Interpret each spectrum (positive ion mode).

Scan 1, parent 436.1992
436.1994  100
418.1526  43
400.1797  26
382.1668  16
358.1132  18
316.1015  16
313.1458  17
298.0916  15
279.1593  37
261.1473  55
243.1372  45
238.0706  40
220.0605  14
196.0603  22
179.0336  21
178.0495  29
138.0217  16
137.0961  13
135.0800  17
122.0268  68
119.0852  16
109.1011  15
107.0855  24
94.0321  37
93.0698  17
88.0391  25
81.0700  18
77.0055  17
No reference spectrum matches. Formula candidates: C19H34NO8S+, score 0.71. Assuming C19H34NO8S+: assigned ions: 400.1797 C19H30NO6S+, 382.1668 C19H28NO5S+, 316.1015 C13H18NO8+, 313.1458 C16H25O4S+, 279.1593 C16H23O4+, 261.1473 C16H21O3+, 243.1372 C16H19O2+, 238.0706 C11H12NO5+, 220.0605 C11H10NO4+, 196.0603 C9H10NO4+, 179.0336 C9H7O4+, 178.0495 C9H8NO3+, 137.0961 C9H13O+, 135.0800 C9H11O+, 119.0852 C9H11+, 109.1011 C8H13+, 107.0855 C8H11+, 93.0698 C7H9+, 81.0700 C6H9+, 77.0055 C2H5OS+. Neutral losses: 3 H2O to 382.1668. Retention time: 517 s.

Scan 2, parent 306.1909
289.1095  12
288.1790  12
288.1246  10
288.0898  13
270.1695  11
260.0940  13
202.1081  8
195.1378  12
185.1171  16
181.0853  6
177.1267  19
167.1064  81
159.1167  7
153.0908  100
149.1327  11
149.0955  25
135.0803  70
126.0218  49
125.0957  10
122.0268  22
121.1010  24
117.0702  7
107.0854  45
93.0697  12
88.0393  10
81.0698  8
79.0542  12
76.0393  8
Best ion formula, uncertain: C14H28NO6+. Another ion of the same compound would help confirm this. Retention time: 517 s.
Peak assignments: 288.1790 C14H26NO5+ (H2O lost); 270.1695 C14H24NO4+ (2 H2O lost); 202.1081 C9H16NO4+ (C5H12O2 lost); 195.1378 C12H19O2+ (C2H9NO4 lost); 185.1171 C10H17O3+ (C4H11NO3 lost); 177.1267 C12H17O+ (C2H11NO5 lost); 167.1064 C10H15O2+ (C4H13NO4 lost); 159.1167 C12H15+ (C2H13NO6 lost); 153.0908 C9H13O2+ (C5H15NO4 lost); 149.1327 C11H17+ (C3H11NO6 lost); 149.0955 C10H13O+ (C4H15NO5 lost); 135.0803 C9H11O+ (C5H17NO5 lost); 125.0957 C8H13O+ (C6H15NO5 lost); 121.1010 C9H13+ (C5H15NO6 lost); 117.0702 C9H9+ (C5H19NO6 lost); 107.0854 C8H11+ (C6H17NO6 lost); 93.0697 C7H9+; 88.0393 C3H6NO2+; 81.0698 C6H9+; 79.0542 C6H7+; 76.0393 C2H6NO2+

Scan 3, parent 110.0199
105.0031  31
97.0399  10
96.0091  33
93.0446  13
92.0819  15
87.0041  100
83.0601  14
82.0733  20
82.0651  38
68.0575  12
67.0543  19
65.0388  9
Probably not a sample metabolite as such: magnesium adduct ion, MgC2H4N3O+. This scan alone may not settle the call. Retention time: 519 s.

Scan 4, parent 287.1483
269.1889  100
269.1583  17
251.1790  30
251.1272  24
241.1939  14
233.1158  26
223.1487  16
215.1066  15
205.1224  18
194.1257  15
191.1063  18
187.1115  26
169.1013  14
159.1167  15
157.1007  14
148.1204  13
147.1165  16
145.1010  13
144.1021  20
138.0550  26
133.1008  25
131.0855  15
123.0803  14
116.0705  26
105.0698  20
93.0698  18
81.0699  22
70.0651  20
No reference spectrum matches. No formula scored well. Neutral losses: 2 H2O to 251.1272, 3 H2O to 233.1158. Low-mass fragments fit 169.1013 C13H13+, 159.1167 C12H15+, 147.1165 C11H15+, 144.1021 C7H14NO2+, 138.0550 C7H8NO2+, 133.1008 C10H13+, 131.0855 C10H11+, 123.0803 C8H11O+, 116.0705 C5H10NO2+, 105.0698 C8H9+, 93.0698 C7H9+, 81.0699 C6H9+, 70.0651 C4H8N+. Retention time: 521 s.

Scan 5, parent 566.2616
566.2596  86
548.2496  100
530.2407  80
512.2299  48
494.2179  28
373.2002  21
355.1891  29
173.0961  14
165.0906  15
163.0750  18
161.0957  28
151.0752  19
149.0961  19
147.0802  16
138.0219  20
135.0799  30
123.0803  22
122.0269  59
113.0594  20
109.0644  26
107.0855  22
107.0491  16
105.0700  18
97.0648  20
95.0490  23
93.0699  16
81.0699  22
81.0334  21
Best ion formula, uncertain: C25H44NO11S+. Another ion of the same compound would help confirm this. Retention time: 522 s.
Peak assignments: 566.2596 C25H44NO11S+ (precursor); 548.2496 C25H42NO10S+ (H2O lost); 530.2407 C25H40NO9S+ (2 H2O lost); 512.2299 C25H38NO8S+ (3 H2O lost); 494.2179 C22H38O10S+•; 373.2002 C22H29O5+ (C3H15NO6S lost); 355.1891 C22H27O4+; 173.0961 C12H13O+; 165.0906 C10H13O2+; 163.0750 C10H11O2+; 161.0957 C11H13O+; 151.0752 C9H11O2+; 149.0961 C10H13O+; 147.0802 C10H11O+; 138.0219 C3H8NO3S+; 135.0799 C9H11O+; 123.0803 C8H11O+; 122.0269 C3H8NO2S+; 113.0594 C6H9O2+; 109.0644 C7H9O+; 107.0855 C8H11+; 107.0491 C7H7O+; 105.0700 C8H9+; 97.0648 C6H9O+; 95.0490 C6H7O+; 93.0699 C7H9+; 81.0699 C6H9+; 81.0334 C5H5O+

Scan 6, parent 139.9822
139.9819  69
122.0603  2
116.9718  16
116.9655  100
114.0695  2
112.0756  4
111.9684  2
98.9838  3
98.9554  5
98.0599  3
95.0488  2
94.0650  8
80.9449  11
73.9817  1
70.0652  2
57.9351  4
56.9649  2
Reads as inorganic or metal-containing ion. This scan alone may not settle the call. Retention time: 522 s.

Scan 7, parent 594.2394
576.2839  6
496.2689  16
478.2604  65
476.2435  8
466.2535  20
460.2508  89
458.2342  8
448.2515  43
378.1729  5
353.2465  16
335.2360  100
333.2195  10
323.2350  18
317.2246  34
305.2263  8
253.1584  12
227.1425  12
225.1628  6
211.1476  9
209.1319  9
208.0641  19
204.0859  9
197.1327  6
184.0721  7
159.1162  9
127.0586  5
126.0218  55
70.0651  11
Likely formula C26H43NO10S2 ([M+H]+, ion C26H44NO10S2+). Class: Steroids and steroid derivatives. Retention time: 523 s.
Peak assignments: 448.2515 C25H38NO4S+ (CH6O6S lost); 378.1729 C20H28NO4S+; 353.2465 C24H33O2+; 335.2360 C24H31O+; 333.2195 C24H29O+; 305.2263 C23H29+; 253.1584 C18H21O+; 227.1425 C16H19O+; 225.1628 C17H21+; 211.1476 C16H19+; 209.1319 C16H17+; 208.0641 C7H14NO4S+; 204.0859 C8H14NO5+; 197.1327 C15H17+; 159.1162 C12H15+; 126.0218 C2H8NO3S+; 70.0651 C4H8N+

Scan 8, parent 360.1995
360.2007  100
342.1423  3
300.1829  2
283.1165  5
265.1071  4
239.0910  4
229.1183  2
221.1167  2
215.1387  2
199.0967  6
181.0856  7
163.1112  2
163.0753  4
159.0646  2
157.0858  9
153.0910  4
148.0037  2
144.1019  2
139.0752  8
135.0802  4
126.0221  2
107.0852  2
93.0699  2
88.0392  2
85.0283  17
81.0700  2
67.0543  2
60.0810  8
Likely formula C17H29NO7 ([M+H]+, ion C17H30NO7+). This scan alone may not settle the call. Retention time: 523 s.
Peak assignments: 360.2007 C17H30NO7+ (precursor); 283.1165 C14H19O6+ (C3H11NO lost); 265.1071 C14H17O5+ (C3H13NO2 lost); 199.0967 C10H15O4+ (C7H15NO3 lost); 181.0856 C10H13O3+ (C7H17NO4 lost); 163.1112 C11H15O+ (C6H15NO6 lost); 163.0753 C10H11O2+ (C7H19NO5 lost); 159.0646 C7H11O4+; 157.0858 C8H13O3+; 153.0910 C9H13O2+; 144.1019 C7H14NO2+; 139.0752 C8H11O2+; 135.0802 C9H11O+; 107.0852 C8H11+; 93.0699 C7H9+; 88.0392 C3H6NO2+; 85.0283 C4H5O2+; 81.0700 C6H9+; 67.0543 C5H7+; 60.0810 C3H10N+

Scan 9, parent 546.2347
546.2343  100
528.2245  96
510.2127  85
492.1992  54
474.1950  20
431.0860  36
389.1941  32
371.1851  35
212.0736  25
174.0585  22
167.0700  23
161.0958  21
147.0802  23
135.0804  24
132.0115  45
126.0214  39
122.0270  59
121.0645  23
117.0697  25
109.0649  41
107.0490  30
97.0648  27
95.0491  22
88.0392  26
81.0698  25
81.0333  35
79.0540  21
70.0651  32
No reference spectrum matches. Formula candidates: C32H31F3N3O2+, score 0.09. Neutral losses: H2O to 528.2245, 2 H2O to 510.2127. Low-mass fragments fit 135.0804 C9H11O+, 121.0645 C8H9O+, 117.0697 C9H9+, 109.0649 C7H9O+, 107.0490 C7H7O+, 97.0648 C6H9O+, 95.0491 C6H7O+, 88.0392 C3H6NO2+, 81.0698 C6H9+, 81.0333 C5H5O+, 79.0540 C6H7+, 70.0651 C4H8N+. Retention time: 527 s.

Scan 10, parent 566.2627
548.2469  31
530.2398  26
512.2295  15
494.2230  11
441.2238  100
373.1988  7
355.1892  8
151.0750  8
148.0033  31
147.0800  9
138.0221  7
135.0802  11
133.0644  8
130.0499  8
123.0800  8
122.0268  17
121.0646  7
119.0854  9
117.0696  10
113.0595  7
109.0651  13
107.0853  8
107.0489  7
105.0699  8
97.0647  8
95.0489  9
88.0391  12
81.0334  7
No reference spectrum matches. No formula scored well. Low-mass fragments fit 135.0802 C9H11O+, 130.0499 C5H8NO3+, 123.0800 C8H11O+, 121.0646 C8H9O+, 119.0854 C9H11+, 117.0696 C9H9+, 113.0595 C6H9O2+, 109.0651 C7H9O+, 107.0853 C8H11+, 107.0489 C7H7O+, 105.0699 C8H9+, 97.0647 C6H9O+, 95.0489 C6H7O+, 88.0391 C3H6NO2+, 81.0334 C5H5O+. Retention time: 529 s.

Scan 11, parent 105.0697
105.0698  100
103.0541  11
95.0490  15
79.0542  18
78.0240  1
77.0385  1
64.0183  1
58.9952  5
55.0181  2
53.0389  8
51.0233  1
Composition C8H9+; not identified further. Retention time: 531 s.

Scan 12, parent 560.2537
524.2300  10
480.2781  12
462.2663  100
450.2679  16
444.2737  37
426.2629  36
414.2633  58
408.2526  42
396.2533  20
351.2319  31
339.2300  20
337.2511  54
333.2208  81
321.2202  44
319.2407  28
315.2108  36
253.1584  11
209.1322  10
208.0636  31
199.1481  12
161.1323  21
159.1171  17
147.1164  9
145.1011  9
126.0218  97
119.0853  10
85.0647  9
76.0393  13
Best ion formula, uncertain: C26H42NO10S+. Another ion of the same compound would help confirm this. Retention time: 534 s.
Peak assignments: 524.2300 C26H38NO8S+ (2 H2O lost); 414.2633 C25H36NO4+ (CH6O6S lost); 396.2533 C25H34NO3+ (CH8O7S lost); 351.2319 C24H31O2+; 337.2511 C24H33O+; 333.2208 C24H29O+; 321.2202 C23H29O+; 319.2407 C24H31+; 315.2108 C24H27+; 253.1584 C18H21O+; 209.1322 C16H17+; 208.0636 C7H14NO4S+; 199.1481 C15H19+; 161.1323 C12H17+; 159.1171 C12H15+; 147.1164 C11H15+; 145.1011 C11H13+; 126.0218 C2H8NO3S+; 119.0853 C9H11+; 85.0647 C5H9O+; 76.0393 C2H6NO2+

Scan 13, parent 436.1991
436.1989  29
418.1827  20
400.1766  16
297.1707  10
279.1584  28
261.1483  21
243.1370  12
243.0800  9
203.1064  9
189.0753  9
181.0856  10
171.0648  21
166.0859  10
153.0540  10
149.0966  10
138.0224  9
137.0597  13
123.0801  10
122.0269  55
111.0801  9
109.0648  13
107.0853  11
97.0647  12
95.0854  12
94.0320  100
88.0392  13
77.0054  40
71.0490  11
Best ion formula, uncertain: C19H34NO8S+. Retention time: 534 s.
Peak assignments: 436.1989 C19H34NO8S+ (precursor); 279.1584 C16H23O4+ (C3H11NO4S lost); 261.1483 C16H21O3+ (C3H13NO5S lost); 243.1370 C16H19O2+ (C3H15NO6S lost); 203.1064 C13H15O2+; 189.0753 C8H13O5+; 181.0856 C10H13O3+; 171.0648 C8H11O4+; 166.0859 C9H12NO2+; 153.0540 C8H9O3+; 149.0966 C10H13O+; 138.0224 C3H8NO3S+; 137.0597 C8H9O2+; 123.0801 C8H11O+; 122.0269 C3H8NO2S+; 111.0801 C7H11O+; 109.0648 C7H9O+; 107.0853 C8H11+; 97.0647 C6H9O+; 95.0854 C7H11+; 94.0320 C2H8NOS+; 88.0392 C3H6NO2+; 77.0054 C2H5OS+; 71.0490 C4H7O+

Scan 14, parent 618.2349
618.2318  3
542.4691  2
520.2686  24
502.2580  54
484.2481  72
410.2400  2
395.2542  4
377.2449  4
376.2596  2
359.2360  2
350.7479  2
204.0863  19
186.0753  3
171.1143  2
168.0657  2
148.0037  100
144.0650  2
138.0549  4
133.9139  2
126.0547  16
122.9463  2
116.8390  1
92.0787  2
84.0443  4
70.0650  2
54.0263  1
[M+Na]+ of C26H45NO10S2; a weak lead is 3-Sulfocholyltaurine, CC(CCC(=O)NCCS(=O)(=O)O)C1CCC2C3C(O)CC4CC(OS(=O)(=O)O)CCC4(C)C3CC(O)C12C or something close to it. Class: Steroids and steroid derivatives. Retention time: 534 s.
Structure candidates for C26H45NO10S2 [M+Na]+, most likely first: 3-Sulfocholyltaurine, CC(CCC(=O)NCCS(=O)(=O)O)C1CCC2C3C(O)CC4CC(OS(=O)(=O)O)CCC4(C)C3CC(O)C12C, p=13%; CC(CCC(=O)NCCS(=O)(=O)O)C1CCC2C3C(OS(=O)(=O)O)CC4CC(O)CCC4(C)C3CC(O)C12C, p=9%; CC(CCC(=O)NCCS(=O)(=O)O)C1CCC2C3C(OS(=O)(=O)O)C(O)C4CC(O)CCC4(C)C3CCC12C, p=7%; not listed, p=71%
Peak assignments: 618.2318 C26H45NNaO10S2+ (precursor); 520.2686 C26H43NNaO6S+ (H2O4S lost); 484.2481 C25H40O7S+•; 126.0547 C6H8NO2+; 84.0443 C4H6NO+

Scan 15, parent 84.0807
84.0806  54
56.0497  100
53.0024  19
Best ion formula, uncertain: C5H10N+. Retention time: 535 s.
Peak assignments: 84.0806 C5H10N+ (precursor); 56.0497 C3H6N+ (C2H4 lost)

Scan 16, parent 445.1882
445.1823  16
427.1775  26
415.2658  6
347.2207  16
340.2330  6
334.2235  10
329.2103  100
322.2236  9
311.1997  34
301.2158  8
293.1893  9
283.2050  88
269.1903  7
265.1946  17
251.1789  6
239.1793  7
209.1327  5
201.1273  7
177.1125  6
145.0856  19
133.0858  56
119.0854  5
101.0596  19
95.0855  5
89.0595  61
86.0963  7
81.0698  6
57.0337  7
Likely formula C21H32O8S ([M+H]+, ion C21H33O8S+). This scan alone may not settle the call. Retention time: 537 s.
Peak assignments: 427.1775 C21H31O7S+ (H2O lost); 347.2207 C21H31O4+ (H2O4S lost); 301.2158 C20H29O2+ (CH4O6S lost); 283.2050 C20H27O+ (CH6O7S lost); 269.1903 C19H25O+ (C2H8O7S lost); 265.1946 C20H25+ (CH8O8S lost); 251.1789 C19H23+ (C2H10O8S lost); 239.1793 C18H23+; 209.1327 C16H17+; 201.1273 C14H17O+; 177.1125 C8H17O4+; 145.0856 C7H13O3+; 133.0858 C6H13O3+; 119.0854 C9H11+; 101.0596 C5H9O2+; 95.0855 C7H11+; 89.0595 C4H9O2+; 81.0698 C6H9+; 57.0337 C3H5O+

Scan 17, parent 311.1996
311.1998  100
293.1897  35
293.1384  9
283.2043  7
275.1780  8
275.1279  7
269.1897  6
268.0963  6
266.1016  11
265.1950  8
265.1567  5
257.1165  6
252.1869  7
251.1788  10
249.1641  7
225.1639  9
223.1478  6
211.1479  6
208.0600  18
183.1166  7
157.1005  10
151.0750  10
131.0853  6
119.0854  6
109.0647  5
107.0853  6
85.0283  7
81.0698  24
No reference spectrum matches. No formula scored well. Neutral losses: H2O to 293.1897, 2 H2O to 275.1780, CH2O2 to 265.1950, C2H4O2 to 251.1788. Low-mass fragments fit 157.1005 C12H13+, 131.0853 C10H11+, 119.0854 C9H11+, 109.0647 C7H9O+, 107.0853 C8H11+, 85.0283 C4H5O2+, 81.0698 C6H9+. Retention time: 537 s.

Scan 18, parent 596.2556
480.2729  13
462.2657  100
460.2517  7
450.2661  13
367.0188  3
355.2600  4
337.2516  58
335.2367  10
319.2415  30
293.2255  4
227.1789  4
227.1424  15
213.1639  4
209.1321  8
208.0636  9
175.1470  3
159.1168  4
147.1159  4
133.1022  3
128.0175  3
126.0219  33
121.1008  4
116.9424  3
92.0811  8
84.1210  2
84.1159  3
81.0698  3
[M+H]+ of C26H45NO10S2; a weak lead is 3-Sulfocholyltaurine, CC(CCC(=O)NCCS(=O)(=O)O)C1CCC2C3C(O)CC4CC(OS(=O)(=O)O)CCC4(C)C3CC(O)C12C or something close to it. Class: Steroids and steroid derivatives. Retention time: 538 s.
Structure candidates for C26H45NO10S2 [M+H]+, most likely first: 3-Sulfocholyltaurine, CC(CCC(=O)NCCS(=O)(=O)O)C1CCC2C3C(O)CC4CC(OS(=O)(=O)O)CCC4(C)C3CC(O)C12C, p=22%; CC(CCC(=O)NCCS(=O)(=O)O)C1CCC2C3C(OS(=O)(=O)O)CC4CC(O)CCC4(C)C3CC(O)C12C, p=5%; CC(CCC(=O)NCCS(=O)(=O)O)C1CCC2C3C(O)CC4CC(O)CCC4(C)C3CC(OS(=O)(=O)O)C12C (in silico), p=4%; CC(CCC(=O)NCCS(=O)(=O)O)C1CCC2C3C(OS(=O)(=O)O)C(O)C4CC(O)CCC4(C)C3CCC12C, p=3%; not listed, p=66%
Peak assignments: 460.2517 C22H38NO9+ (C4H8OS2 lost); 450.2661 C25H40NO4S+ (CH6O6S lost); 337.2516 C24H33O+; 335.2367 C24H31O+; 319.2415 C24H31+; 293.2255 C22H29+; 227.1424 C16H19O+; 209.1321 C16H17+; 208.0636 C7H14NO4S+; 147.1159 C11H15+; 126.0219 C2H8NO3S+; 121.1008 C9H13+

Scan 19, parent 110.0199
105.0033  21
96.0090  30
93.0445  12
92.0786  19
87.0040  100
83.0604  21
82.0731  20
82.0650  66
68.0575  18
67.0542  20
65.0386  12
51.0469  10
Probably not a sample metabolite as such: magnesium adduct ion, MgC2H4N3O+. This scan alone may not settle the call. Retention time: 538 s.

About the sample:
Species: Homo sapiens
Method: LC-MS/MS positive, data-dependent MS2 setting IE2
Material: meconium
Study: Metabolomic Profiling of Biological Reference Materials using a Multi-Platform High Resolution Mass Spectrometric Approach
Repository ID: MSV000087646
